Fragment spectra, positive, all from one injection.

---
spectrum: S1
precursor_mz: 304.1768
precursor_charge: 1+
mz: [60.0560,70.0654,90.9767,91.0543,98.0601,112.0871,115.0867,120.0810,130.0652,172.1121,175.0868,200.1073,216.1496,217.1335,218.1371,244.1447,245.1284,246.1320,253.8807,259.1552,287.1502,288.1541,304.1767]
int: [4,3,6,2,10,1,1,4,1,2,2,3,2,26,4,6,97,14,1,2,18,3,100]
ann: [null,null,null,null,"C5H8NO+",null,null,"C8H10N+",null,null,null,null,null,"C13H17N2O+",null,"C14H18N3O+","C14H17N2O2+",null,null,null,"C15H19N4O2+",null,"C15H22N5O2+ precursor"]
-> [M+H]+ of C15H21N5O2; probably N=C(N)NCCCC1NC(=O)C(Cc2ccccc2)NC1=O or a near isomer. Likely class: Carboxylic acids and derivatives. Retention 52 s.
Possible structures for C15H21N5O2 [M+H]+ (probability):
N=C(N)NCCCC1NC(=O)C(Cc2ccccc2)NC1=O (0.76)
something else (0.24)

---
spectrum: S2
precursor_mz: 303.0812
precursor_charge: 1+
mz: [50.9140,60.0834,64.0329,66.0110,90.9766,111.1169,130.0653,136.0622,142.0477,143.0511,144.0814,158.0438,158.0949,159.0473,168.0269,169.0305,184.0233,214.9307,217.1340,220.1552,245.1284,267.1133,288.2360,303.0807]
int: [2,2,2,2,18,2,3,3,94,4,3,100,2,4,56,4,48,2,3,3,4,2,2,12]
ann: [null,null,null,null,null,null,null,null,"C4H9NNaO3+",null,null,"C5H5N5Na+",null,null,"C5H7NNaO4+",null,null,null,null,null,null,null,null,"C10H12N6NaO4+ precursor"]
-> Tentative composition C10H12N6NaO4+. Retention 61 s.
Possible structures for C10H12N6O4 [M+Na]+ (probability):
3-hydroxy-2-(7H-purin-6-ylcarbamoylamino)butanoic acid, CC(O)C(NC(=O)Nc1ncnc2nc[nH]c12)C(=O)O (0.29)
5-(6-aminopurin-9-yl)-3,4-dihydroxyoxolane-2-carboxamide, NC(=O)C1OC(n2cnc3c(N)ncnc32)C(O)C1O (0.19)
Nc1ncnc2c1ncn2C1OC(C=NO)C(O)C1O (0.04)
something else (0.48)

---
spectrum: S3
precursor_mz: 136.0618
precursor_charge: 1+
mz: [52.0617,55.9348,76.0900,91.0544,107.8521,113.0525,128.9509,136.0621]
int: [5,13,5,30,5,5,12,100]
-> Tentative composition C5H6N5+. Retention 60 s.

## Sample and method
Source: Mus sp.
MS platform: Q Exactive
Run details: material: large intestine lumen contents
Study: Mice GI lumen contents
Tags: Metabolomics, Mice, Mice GI contents
